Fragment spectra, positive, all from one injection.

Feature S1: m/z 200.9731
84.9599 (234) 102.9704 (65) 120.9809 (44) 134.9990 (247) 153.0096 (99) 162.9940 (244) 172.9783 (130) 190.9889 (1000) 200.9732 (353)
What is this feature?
Likely calcium adduct ion: CaC8H3NO3+. tR 0.6 min.

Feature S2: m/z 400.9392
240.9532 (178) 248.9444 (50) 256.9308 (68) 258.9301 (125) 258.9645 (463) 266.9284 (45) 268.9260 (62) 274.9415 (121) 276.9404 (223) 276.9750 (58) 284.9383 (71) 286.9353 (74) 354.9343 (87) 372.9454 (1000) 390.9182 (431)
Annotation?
Likely inorganic or metal-containing ion. tR 0.6 min.

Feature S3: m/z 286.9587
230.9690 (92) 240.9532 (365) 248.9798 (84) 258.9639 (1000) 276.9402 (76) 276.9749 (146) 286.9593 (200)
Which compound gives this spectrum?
Likely inorganic or metal-containing ion. tR 0.6 min.

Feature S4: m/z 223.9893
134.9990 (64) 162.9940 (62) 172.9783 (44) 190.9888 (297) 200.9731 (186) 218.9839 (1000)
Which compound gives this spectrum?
Likely metal adduct ion. tR 0.6 min.

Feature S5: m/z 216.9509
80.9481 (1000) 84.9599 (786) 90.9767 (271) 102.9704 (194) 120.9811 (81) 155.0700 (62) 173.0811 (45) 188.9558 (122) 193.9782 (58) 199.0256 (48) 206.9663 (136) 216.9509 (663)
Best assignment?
Likely inorganic or metal-containing ion. tR 0.6 min.

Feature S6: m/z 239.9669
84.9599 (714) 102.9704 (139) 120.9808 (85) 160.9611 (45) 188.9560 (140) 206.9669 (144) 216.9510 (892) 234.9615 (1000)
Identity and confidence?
Likely inorganic or metal-containing ion. tR 0.6 min.

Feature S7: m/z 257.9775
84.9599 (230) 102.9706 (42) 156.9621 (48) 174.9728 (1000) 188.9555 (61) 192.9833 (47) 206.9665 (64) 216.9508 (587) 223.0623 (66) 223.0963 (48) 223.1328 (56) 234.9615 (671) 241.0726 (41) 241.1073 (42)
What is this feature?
Likely inorganic or metal-containing ion. tR 0.6 min.

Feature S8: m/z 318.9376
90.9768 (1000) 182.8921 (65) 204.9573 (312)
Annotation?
Likely inorganic or metal-containing ion. tR 0.6 min.

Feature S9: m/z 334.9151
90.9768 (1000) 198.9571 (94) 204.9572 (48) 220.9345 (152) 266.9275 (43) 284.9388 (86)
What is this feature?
Likely inorganic or metal-containing ion. tR 0.6 min.

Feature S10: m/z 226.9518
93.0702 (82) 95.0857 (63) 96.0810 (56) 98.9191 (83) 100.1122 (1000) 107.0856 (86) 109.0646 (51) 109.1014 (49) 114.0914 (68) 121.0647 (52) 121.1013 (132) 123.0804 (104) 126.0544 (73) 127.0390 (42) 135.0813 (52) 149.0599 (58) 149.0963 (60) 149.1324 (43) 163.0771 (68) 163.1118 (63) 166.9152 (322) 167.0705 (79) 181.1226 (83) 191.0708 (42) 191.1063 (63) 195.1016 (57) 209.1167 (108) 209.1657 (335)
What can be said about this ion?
Likely salt cluster ion: C3H3O6Na4+. This scan alone may not settle the call. tR 0.6 min.

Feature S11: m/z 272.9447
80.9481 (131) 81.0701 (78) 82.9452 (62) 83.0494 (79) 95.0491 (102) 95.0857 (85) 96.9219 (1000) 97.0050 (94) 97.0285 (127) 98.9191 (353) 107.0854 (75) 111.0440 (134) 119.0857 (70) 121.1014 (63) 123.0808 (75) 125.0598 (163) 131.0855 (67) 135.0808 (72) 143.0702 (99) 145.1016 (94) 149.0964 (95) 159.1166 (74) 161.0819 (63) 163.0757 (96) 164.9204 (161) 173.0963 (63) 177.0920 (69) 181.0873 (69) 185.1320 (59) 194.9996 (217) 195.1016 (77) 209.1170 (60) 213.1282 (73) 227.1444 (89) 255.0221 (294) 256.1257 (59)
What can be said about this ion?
Likely inorganic or metal-containing ion. This scan alone may not settle the call. tR 0.6 min.

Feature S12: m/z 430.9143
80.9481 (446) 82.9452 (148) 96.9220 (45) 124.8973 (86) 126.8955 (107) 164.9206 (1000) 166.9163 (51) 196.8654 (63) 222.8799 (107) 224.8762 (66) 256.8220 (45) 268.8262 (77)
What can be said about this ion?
Likely inorganic or metal-containing ion. tR 0.6 min.

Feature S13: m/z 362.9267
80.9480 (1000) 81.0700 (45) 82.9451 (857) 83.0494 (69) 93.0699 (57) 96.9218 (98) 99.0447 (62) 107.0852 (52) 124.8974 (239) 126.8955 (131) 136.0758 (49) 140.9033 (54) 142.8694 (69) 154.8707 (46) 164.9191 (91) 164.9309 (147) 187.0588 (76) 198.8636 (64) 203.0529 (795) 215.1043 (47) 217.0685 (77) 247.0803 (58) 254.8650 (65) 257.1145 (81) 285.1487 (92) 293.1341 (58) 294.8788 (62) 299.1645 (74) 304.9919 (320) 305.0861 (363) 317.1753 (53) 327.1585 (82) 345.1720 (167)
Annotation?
Likely inorganic or metal-containing ion. tR 0.6 min.

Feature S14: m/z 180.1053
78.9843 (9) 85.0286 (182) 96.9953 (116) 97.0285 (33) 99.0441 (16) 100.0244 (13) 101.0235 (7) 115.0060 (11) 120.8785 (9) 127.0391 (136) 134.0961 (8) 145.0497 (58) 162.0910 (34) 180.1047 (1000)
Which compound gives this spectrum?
No formula scored well. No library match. tR 0.6 min.

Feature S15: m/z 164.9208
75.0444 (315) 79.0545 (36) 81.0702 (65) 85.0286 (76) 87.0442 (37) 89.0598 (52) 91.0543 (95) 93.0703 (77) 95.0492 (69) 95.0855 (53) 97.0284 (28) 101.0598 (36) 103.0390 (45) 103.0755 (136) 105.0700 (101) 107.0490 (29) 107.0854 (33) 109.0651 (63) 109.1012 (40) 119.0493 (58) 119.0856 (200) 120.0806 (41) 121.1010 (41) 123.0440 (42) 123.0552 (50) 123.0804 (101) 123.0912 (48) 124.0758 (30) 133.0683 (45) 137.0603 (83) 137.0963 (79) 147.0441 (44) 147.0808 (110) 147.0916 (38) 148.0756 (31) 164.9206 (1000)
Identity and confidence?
No formula scored well. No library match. tR 0.6 min.

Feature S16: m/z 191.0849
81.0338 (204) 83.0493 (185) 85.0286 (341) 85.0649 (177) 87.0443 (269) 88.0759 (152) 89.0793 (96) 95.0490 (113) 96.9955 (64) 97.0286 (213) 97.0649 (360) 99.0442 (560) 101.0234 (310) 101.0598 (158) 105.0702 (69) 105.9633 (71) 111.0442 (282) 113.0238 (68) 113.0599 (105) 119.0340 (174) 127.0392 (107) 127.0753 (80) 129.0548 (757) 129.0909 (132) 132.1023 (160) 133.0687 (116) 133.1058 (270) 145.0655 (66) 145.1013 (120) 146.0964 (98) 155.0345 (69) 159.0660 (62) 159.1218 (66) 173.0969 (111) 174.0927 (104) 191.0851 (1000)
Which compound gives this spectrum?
Likely formula C7H14N2O2S ([M+H]+, ion C7H15N2O2S+). This scan alone may not settle the call. tR 0.6 min.
Fragment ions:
81.0338 C5H5O+
83.0493 C5H7O+
85.0286 C4H5O2+
85.0649 C5H9O+
87.0443 C4H7O2+
88.0759 C4H10NO+
95.0490 C6H7O+
97.0286 C5H5O2+
97.0649 C6H9O+
99.0442 C5H7O2+
101.0598 C5H9O2+
111.0442 C6H7O2+
113.0599 C6H9O2+
127.0753 C7H11O2+
129.0909 C7H13O2+
132.1023 C6H14NO2+
133.0687 C6H13OS+
191.0851 precursor

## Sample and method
Source given for the study: environmental samples
Mass spectrometer: Q Exactive
Preparation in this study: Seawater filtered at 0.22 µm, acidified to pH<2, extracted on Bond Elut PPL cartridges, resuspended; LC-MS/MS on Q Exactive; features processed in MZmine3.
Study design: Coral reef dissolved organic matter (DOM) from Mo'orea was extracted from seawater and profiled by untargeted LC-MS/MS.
Method: Q Exactive LC-MS/MS, PPL extract
Setting: coral reef, Mo'orea
Material: seawater DOM (PPL extract)
Data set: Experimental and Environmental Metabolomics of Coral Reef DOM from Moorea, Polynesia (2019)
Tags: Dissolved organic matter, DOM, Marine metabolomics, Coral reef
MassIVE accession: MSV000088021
